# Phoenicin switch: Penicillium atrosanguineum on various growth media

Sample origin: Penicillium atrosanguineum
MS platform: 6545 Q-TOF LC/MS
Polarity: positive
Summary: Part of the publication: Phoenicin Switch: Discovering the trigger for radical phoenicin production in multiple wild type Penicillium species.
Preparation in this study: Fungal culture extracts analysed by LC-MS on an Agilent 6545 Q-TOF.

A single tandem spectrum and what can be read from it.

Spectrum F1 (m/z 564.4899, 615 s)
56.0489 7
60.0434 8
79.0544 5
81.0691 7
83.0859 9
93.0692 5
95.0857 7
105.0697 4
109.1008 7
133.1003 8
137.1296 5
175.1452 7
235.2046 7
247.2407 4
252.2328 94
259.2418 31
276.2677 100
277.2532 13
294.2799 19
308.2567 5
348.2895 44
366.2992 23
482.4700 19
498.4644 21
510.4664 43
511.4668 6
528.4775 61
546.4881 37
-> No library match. Formula: undetermined. Fragments with one fitting formula: 133.1003 C10H13+, 109.1008 C8H13+, 95.0857 C7H11+, 93.0692 C7H9+, 83.0859 C6H11+, 81.0691 C6H9+, 60.0434 C2H6NO+, 56.0489 C3H6N+.
